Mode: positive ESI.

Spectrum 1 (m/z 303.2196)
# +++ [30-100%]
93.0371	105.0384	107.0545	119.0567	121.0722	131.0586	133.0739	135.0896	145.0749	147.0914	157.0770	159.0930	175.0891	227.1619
By mass alone: 147.0914 C9H11N2+. No formula scored well. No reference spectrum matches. Eluted at 0.0 min.

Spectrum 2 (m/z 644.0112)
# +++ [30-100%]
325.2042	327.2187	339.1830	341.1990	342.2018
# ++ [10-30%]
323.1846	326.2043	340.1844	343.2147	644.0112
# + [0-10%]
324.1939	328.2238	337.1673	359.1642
Likely inorganic or metal-containing ion. This scan alone may not settle the call. Confidence 0.78. Eluted at 0.1 min.

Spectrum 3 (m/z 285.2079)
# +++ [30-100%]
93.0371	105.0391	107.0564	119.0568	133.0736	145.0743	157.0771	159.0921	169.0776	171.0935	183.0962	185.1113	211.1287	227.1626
Likely inorganic or metal-containing ion. This scan alone may not settle the call. Confidence 0.78. Eluted at 0.1 min.

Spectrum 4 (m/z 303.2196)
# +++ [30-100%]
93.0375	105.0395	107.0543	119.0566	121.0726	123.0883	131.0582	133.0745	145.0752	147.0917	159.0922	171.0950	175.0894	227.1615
By mass alone: 159.0922 C10H11N2+, 147.0917 C9H11N2+. Commonly read as 159.0922 (tryptophan immonium), though other structures fit. No formula scored well. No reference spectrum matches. Eluted at 0.6 min.

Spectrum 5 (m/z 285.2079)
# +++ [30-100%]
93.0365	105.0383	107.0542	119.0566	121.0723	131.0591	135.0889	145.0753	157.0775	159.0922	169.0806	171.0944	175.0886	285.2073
By mass alone: 159.0922 C10H11N2+. Commonly read as 159.0922 (tryptophan immonium), though other structures fit. No formula scored well. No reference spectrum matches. Eluted at 0.7 min.

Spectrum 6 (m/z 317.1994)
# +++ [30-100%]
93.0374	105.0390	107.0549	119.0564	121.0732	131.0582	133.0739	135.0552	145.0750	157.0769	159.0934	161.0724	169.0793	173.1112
No formula scored well. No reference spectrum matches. Eluted at 0.8 min.

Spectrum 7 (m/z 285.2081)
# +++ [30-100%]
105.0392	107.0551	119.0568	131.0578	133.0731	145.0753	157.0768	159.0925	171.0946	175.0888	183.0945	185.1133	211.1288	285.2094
No formula scored well. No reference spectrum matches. Eluted at 1.2 min.

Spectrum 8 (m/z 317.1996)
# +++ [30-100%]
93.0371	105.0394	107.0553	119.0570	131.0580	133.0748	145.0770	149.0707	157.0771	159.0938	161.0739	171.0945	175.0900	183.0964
No formula scored well. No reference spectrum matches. Eluted at 1.4 min.

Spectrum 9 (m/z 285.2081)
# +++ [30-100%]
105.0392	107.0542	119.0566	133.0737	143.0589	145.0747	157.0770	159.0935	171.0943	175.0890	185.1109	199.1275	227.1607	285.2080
No formula scored well. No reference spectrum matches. Eluted at 1.9 min.

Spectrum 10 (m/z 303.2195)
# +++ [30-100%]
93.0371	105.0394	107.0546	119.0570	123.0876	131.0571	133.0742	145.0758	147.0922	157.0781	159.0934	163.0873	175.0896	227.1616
By mass alone: 147.0922 C9H11N2+, 145.0758 C9H9N2+. No formula scored well. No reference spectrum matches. Eluted at 1.9 min.

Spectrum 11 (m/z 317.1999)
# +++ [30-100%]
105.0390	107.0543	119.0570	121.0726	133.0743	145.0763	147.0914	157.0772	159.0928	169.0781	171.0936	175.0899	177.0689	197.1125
By mass alone: 147.0914 C9H11N2+, 145.0763 C9H9N2+. No formula scored well. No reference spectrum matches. Eluted at 2.0 min.

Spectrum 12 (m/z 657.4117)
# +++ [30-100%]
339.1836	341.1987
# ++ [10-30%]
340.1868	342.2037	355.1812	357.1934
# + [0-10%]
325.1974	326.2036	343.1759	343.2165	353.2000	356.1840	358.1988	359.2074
Ranked ion formulas (unconfirmed): C37H57N2O8+ (score 0.20, explains 95%). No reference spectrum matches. Eluted at 2.0 min.

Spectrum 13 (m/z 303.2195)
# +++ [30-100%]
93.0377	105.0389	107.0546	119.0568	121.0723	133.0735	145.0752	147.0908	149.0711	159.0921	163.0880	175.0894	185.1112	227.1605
By mass alone: 159.0921 C10H11N2+. Commonly read as 159.0921 (tryptophan immonium), though other structures fit. No formula scored well. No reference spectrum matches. Eluted at 2.5 min.

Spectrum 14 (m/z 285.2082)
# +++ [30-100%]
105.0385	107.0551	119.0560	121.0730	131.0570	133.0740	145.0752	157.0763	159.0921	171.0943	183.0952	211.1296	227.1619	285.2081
By mass alone: 159.0921 C10H11N2+, 157.0763 C10H9N2+. Commonly read as 159.0921 (tryptophan immonium), though other structures fit. No formula scored well. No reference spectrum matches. Eluted at 2.6 min.

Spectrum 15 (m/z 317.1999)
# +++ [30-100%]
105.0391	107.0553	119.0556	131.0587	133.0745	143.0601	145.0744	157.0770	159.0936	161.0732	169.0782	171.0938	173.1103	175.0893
By mass alone: 143.0601 C9H7N2+. No formula scored well. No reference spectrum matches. Eluted at 2.7 min.

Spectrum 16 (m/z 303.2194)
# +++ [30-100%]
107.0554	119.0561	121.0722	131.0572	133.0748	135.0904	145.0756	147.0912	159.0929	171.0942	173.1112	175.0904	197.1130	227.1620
By mass alone: 147.0912 C9H11N2+, 145.0756 C9H9N2+. No formula scored well. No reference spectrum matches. Eluted at 3.2 min.

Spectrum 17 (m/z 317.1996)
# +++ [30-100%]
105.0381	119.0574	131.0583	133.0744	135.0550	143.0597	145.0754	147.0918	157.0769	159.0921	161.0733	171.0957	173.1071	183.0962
By mass alone: 173.1071 C11H13N2+, 159.0921 C10H11N2+, 147.0918 C9H11N2+. Commonly read as 159.0921 (tryptophan immonium), though other structures fit. No formula scored well. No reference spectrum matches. Eluted at 3.3 min.

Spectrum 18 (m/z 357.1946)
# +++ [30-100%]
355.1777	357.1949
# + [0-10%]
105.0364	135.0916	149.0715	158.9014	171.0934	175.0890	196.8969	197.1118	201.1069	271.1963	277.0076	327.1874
By mass alone: 135.0916 C8H11N2+. Ranked ion formulas (unconfirmed): C17H30N2O4P+ (score 0.11, explains 30%). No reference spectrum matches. Eluted at 3.3 min.

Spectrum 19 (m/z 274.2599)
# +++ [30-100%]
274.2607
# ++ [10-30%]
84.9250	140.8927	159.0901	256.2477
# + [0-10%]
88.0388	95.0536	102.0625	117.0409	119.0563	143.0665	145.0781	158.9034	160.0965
Losses from the precursor: H2O to 256.2477. No formula scored well. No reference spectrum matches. Eluted at 3.7 min.

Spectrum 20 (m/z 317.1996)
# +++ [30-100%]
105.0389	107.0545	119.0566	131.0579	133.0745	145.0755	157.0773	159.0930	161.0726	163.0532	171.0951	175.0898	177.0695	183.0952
By mass alone: 145.0755 C9H9N2+. No formula scored well. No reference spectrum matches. Eluted at 3.9 min.

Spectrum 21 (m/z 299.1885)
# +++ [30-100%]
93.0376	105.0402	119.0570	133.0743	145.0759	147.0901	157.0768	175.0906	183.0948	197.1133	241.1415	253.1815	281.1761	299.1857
Losses from the precursor: CH2O2 to 253.1815. By mass alone: 145.0759 C9H9N2+. No formula scored well. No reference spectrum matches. Eluted at 4.5 min.

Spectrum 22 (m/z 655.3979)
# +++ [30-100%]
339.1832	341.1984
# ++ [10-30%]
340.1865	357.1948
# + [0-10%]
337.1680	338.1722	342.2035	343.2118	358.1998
Best ion formula, uncertain: C40H56NaO6+. Eluted at 4.5 min.

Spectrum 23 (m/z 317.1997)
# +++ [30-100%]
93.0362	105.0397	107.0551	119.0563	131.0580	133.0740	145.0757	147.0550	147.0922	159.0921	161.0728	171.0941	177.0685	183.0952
By mass alone: 159.0921 C10H11N2+, 147.0922 C9H11N2+, 145.0757 C9H9N2+. Commonly read as 159.0921 (tryptophan immonium), though other structures fit. No formula scored well. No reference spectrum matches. Eluted at 4.6 min.

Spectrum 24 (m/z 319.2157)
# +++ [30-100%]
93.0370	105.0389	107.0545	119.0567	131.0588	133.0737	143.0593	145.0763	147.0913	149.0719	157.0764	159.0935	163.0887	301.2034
By mass alone: 157.0764 C10H9N2+, 147.0913 C9H11N2+, 145.0763 C9H9N2+. No formula scored well. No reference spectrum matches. Eluted at 4.7 min.

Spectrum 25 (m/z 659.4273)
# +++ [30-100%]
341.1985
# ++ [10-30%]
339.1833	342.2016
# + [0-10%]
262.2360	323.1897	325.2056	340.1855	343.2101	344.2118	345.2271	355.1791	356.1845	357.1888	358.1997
Best ion formula, uncertain: C40H60NaO6+. This ion alone may not settle the call. Eluted at 4.7 min.

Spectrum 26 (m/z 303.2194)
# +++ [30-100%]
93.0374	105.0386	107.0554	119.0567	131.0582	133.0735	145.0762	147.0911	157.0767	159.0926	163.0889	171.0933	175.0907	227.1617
By mass alone: 145.0762 C9H9N2+. No formula scored well. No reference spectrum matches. Eluted at 4.8 min.

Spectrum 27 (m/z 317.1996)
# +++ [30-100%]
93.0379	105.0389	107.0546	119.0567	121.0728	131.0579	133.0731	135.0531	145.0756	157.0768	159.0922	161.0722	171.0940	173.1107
By mass alone: 159.0922 C10H11N2+, 145.0756 C9H9N2+. Commonly read as 159.0922 (tryptophan immonium), though other structures fit. No formula scored well. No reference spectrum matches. Eluted at 5.2 min.

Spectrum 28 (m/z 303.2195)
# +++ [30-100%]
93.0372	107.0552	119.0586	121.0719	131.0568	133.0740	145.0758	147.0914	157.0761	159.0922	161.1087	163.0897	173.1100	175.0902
By mass alone: 159.0922 C10H11N2+, 157.0761 C10H9N2+, 147.0914 C9H11N2+, 145.0758 C9H9N2+. Commonly read as 159.0922 (tryptophan immonium), though other structures fit. No formula scored well. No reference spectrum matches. Eluted at 5.4 min.

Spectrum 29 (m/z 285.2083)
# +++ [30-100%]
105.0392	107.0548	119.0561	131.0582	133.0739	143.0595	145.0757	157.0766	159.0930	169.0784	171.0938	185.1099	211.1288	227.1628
By mass alone: 157.0766 C10H9N2+, 145.0757 C9H9N2+. No formula scored well. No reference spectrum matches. Eluted at 5.6 min.

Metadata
Acquired on: maXis
Study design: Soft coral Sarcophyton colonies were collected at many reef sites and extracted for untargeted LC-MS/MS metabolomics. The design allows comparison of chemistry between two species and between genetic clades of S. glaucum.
Run type: blank
Method: C18 reverse phase, ESI positive, maXis
Data set: Sarcophyton coral samples from Palau
Keywords: coral
